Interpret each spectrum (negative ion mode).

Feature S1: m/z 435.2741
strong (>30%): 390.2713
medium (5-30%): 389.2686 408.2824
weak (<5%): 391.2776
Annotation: Ion formula probably C25H39O6-. Much of the strong signal is not assigned to this ion. Retention 304 s. Energy setting: 30.

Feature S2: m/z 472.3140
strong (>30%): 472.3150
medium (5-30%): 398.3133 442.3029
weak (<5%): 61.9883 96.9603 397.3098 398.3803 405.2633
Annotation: Ion formula probably C29H43O5-. What was isolated is the M+1 isotope of that ion. Retention 300 s. Energy setting: 30.

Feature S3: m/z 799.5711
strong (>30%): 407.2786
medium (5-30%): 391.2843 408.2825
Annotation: Ion formula probably C48H79O9-. (p = 0.58). Retention 302 s. Energy setting: 30.
Peak assignments: 407.2786 C24H39O5- | 391.2843 C24H39O4-

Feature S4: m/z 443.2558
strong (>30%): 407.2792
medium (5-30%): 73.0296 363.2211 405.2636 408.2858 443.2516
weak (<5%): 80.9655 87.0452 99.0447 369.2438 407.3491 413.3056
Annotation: Tentatively cholic acid, CC(CCC(=O)O)C1CCC2C3C(O)CC4CC(O)CCC4(C)C3CC(O)C12C (C24H40O5, [M+Cl]-). Class: Steroids and steroid derivatives. (p = 0.61). Retention 298 s. Energy setting: 30.
Peak assignments: 443.2516 C24H40ClO5- (precursor) | 407.2792 C24H39O5- | 73.0296 C3H5O2-
Candidates for C24H40O5 [M+Cl]-, with the chance of each: cholic acid, CC(CCC(=O)O)C1CCC2C3C(O)CC4CC(O)CCC4(C)C3CC(O)C12C 61% | 3alpha,11beta,12beta-Trihydroxy-5beta-cholan-24-oic Acid, CC(CCC(=O)O)C1CCC2C3CCC4CC(O)CCC4(C)C3C(O)C(O)C12C 7% | Muricholic acid, CC(CCC(=O)O)C1CCC2C3C(O)C(O)C4CC(O)CCC4(C)C3CCC12C 7% | 1,3,12-Trihydroxycholan-24-oic acid, CC(CCC(=O)O)C1CCC2C3CCC4CC(O)CC(O)C4(C)C3CC(O)C12C 5% | CC(CCC(=O)O)C1CCC2C3C(O)CC4CC(O)CCC4(C)C3C(O)CC12C 4% | other 16%

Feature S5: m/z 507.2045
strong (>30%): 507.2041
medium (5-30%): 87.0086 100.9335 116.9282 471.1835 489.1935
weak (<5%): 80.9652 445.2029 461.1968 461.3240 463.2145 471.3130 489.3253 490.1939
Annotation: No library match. No formula scored well. Neutral losses: H2O to 489.1935, 2 H2O to 471.1835. Retention 303 s. Energy setting: 30.

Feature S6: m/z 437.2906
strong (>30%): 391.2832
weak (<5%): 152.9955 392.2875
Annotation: Composition C25H41O6-; not identified further. Retention 297 s. Energy setting: 30.

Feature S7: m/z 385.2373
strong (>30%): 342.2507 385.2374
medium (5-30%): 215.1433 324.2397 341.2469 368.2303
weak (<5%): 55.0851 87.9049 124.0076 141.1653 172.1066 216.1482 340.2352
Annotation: Ion formula probably C24H33O4-. Another ion of the same compound would help confirm this. Retention 300 s. Energy setting: 30.

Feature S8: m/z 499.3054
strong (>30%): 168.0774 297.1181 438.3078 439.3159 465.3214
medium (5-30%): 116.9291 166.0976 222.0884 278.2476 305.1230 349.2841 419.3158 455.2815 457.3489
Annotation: Ion formula probably C30H43O6-. Much of the strong signal is not assigned to this ion. Retention 304 s. Energy setting: 30.

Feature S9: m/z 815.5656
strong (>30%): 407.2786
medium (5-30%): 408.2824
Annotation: Ion formula probably C48H79O10-. Class: Steroids and steroid derivatives. (p = 0.89). Retention 298 s. Energy setting: 30.
Peak assignments: 407.2786 C24H39O5-

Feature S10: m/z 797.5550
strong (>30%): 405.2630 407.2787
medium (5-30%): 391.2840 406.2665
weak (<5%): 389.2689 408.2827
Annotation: Ion formula probably C48H77O9-. (p = 0.54). Retention 298 s. Energy setting: 30.
Peak assignments: 407.2787 C24H39O5- | 405.2630 C24H37O5- | 391.2840 C24H39O4- | 389.2689 C24H37O4-

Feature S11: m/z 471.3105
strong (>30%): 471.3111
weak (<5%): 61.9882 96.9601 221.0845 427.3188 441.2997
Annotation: Ion formula probably C29H43O5-. This scan alone may not settle the call. Retention 304 s. Energy setting: 30.

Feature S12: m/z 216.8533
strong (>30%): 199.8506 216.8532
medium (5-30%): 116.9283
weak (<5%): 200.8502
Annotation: Reads as inorganic or metal-containing ion. (p = 0.80). Retention 303 s. Energy setting: 30.

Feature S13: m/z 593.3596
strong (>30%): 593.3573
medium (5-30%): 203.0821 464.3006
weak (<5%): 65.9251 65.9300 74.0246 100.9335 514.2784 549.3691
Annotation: [M-H]- of C35H50N2O6; probably Trp-CA, CC(CCC(=O)NC(Cc1c[nH]c2ccccc12)C(=O)O)C1CCC2C3C(O)CC4CC(O)CCC4(C)C3CC(O)C12C or a near isomer. Class: Steroids and steroid derivatives. (p = 0.89). Retention 297 s. Energy setting: 30.
Peak assignments: 593.3573 C35H49N2O6- (precursor) | 549.3691 C34H49N2O4- | 464.3006 C26H42NO6- | 203.0821 C11H11N2O2- | 74.0246 C2H4NO2-
Candidates for C35H50N2O6 [M-H]-, with the chance of each: Trp-CA, CC(CCC(=O)NC(Cc1c[nH]c2ccccc12)C(=O)O)C1CCC2C3C(O)CC4CC(O)CCC4(C)C3CC(O)C12C 20% | CC(CCC(=O)n1cc(CC(N)C(=O)O)c2ccccc21)C1CCC2C3C(O)CC4CC(O)CCC4(C)C3CC(O)C12C 4% | CC(CCC(=O)NC(Cc1c[nH]c2ccccc12)C(=O)O)C1C(O)CC2C3C(O)CC4CC(O)CCC4(C)C3CCC21C (in silico) 3% | other 73%

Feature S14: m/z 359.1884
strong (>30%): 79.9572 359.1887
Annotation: Ion formula probably C18H31O5S-. (p = 0.67). Retention 298 s. Energy setting: 30.
Candidates for C18H32O5S [M-H]-, with the chance of each: 12-sulfooctadeca-9,12-dienoic acid, CCCCCC=C(CC=CCCCCCCCC(=O)O)S(=O)(=O)O 18% | 2-sulfooctadeca-9,12-dienoic acid, CCCCCC=CCC=CCCCCCCC(C(=O)O)S(=O)(=O)O 5% | other 77%

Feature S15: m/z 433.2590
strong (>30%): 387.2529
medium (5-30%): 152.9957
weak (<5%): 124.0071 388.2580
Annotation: Ion formula probably C25H37O6-. Another ion of the same compound would help confirm this. (p = 0.80). Retention 302 s. Energy setting: 30.
Peak assignments: 387.2529 C24H35O4-

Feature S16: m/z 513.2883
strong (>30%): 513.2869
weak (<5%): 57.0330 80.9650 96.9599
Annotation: Ion formula probably C27H45O7S-. Retention 301 s. Energy setting: 30.

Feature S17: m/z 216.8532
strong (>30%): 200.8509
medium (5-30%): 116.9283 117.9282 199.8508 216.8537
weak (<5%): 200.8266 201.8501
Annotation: Reads as inorganic or metal-containing ion. (p = 0.80). Retention 299 s. Energy setting: 30.

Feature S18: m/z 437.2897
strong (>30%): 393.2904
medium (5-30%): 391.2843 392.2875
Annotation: Ion formula probably C25H41O6-. Much of the strong signal is not assigned to this ion. Retention 298 s. Energy setting: 30.

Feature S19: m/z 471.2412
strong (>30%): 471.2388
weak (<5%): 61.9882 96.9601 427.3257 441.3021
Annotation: Composition C24H39O7S-; not identified further. This scan alone may not settle the call. The spectrum may be mixed. Retention 303 s. Energy setting: 30.

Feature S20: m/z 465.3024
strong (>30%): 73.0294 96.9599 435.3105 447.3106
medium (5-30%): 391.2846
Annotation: Composition C27H45O4S-; not identified further. This scan alone may not settle the call. The spectrum may be mixed. Retention 297 s. Energy setting: 30.

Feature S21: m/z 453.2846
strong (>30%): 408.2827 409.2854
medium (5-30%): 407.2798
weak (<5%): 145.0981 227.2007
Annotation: Composition C25H41O7-; not identified further. Much of the strong signal is not assigned to this ion. Retention 304 s. Energy setting: 30.

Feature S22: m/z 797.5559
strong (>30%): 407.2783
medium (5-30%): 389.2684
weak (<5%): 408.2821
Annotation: [M-H]- of C48H78O9; a weak lead is CC(CCC(=O)OC1CCC2(C)C(C1)CC(O)C1C2CC(O)C2(C)C(C(C)CCC(=O)O)CCC12)C1CCC2C3C(O)CC4CC(O)CCC4(C)C3CC(O)C12C or something close to it. Class: Steroids and steroid derivatives. (p = 0.51). Retention 304 s. Energy setting: 30.
Peak assignments: 407.2783 C24H39O5- | 389.2684 C24H37O4-
Candidates for C48H78O9 [M-H]-, with the chance of each: CC(CCC(=O)OC1CCC2(C)C(C1)CC(O)C1C2CC(O)C2(C)C(C(C)CCC(=O)O)CCC12)C1CCC2C3C(O)CC4CC(O)CCC4(C)C3CC(O)C12C 38% | CC(CCC(=O)OC(=O)CCC(C)C1CCC2C3C(O)CC4CC(O)CCC4(C)C3CC(O)C12C)C1CCC2C3C(O)CC4CC(O)CCC4(C)C3CC(O)C12C 25% | other 37%

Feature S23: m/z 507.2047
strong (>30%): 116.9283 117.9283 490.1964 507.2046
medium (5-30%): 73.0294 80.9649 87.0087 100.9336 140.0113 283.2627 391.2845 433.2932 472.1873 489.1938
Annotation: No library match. No formula scored well. Neutral losses: H2O to 489.1938. Retention 304 s. Energy setting: 30.

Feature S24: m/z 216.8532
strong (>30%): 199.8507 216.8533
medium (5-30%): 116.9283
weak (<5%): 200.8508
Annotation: Reads as inorganic or metal-containing ion. (p = 0.80). Retention 297 s. Energy setting: 30.

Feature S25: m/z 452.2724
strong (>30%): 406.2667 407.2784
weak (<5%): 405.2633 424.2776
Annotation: Composition C25H39O7-; not identified further. Class: Steroids and steroid derivatives. What was isolated is the M+1 isotope of that ion. (p = 0.98). Retention 299 s. Energy setting: 30.

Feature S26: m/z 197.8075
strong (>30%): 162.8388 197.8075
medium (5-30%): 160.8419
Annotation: Reads as inorganic or metal-containing ion. (p = 0.65). Retention 300 s. Energy setting: 30.

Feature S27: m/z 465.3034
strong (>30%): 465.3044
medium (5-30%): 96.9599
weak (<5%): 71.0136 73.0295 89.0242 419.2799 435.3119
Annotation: [M-H]- of C27H46O4S; probably cholesterol sulfate, CC(C)CCCC(C)C1CCC2C3CC=C4CC(OS(=O)(=O)O)CCC4(C)C3CCC12C or a near isomer. (p = 0.79). Retention 299 s. Energy setting: 30.
Peak assignments: 465.3044 C27H45O4S- (precursor) | 96.9599 HO4S- | 89.0242 C3H5O3- | 73.0295 C3H5O2- | 71.0136 C3H3O2-
Candidates for C27H46O4S [M-H]-, with the chance of each: cholesterol sulfate, CC(C)CCCC(C)C1CCC2C3CC=C4CC(OS(=O)(=O)O)CCC4(C)C3CCC12C 40% | CC(CCC(C)(C)C)C1CCC2C3CC=C4CC(OS(=O)(=O)O)CCC4(C)C3CCC12C 4% | CC(C)CCCC(C)C1CC2C3CC=C4CC(OS(=O)(=O)O)CCC4(C)C3CCC2(C)C1 3% | CC(C)CCCC(C)C1CCC2C3CC=C4CCCC(OS(=O)(=O)O)C4(C)C3CCC12C 3% | other 50%

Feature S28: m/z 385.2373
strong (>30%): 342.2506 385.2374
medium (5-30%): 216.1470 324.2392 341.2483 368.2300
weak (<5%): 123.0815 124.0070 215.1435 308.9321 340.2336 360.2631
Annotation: Ion formula probably C24H33O4-. Another ion of the same compound would help confirm this. Retention 300 s. Energy setting: 30.

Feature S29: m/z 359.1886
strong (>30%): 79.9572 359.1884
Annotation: Ion formula probably C18H31O5S-. (p = 0.67). Retention 302 s. Energy setting: 30.
Candidates for C18H32O5S [M-H]-, with the chance of each: 12-sulfooctadeca-9,12-dienoic acid, CCCCCC=C(CC=CCCCCCCCC(=O)O)S(=O)(=O)O 18% | 2-sulfooctadeca-9,12-dienoic acid, CCCCCC=CCC=CCCCCCCC(C(=O)O)S(=O)(=O)O 5% | other 77%

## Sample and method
Organism: Mus musculus
MS platform: Thermo Orbitrap Exploris 120
Preparation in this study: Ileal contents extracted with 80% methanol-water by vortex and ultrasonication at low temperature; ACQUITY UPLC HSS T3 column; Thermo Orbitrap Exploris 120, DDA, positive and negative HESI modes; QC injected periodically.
Sample: time: 8 weeks; treatment: sodium fluoride (gavage); extract: 80% methanol-water; material: ileal contents; dose: 12 mg/kg; strain: C57BL/6J
Study: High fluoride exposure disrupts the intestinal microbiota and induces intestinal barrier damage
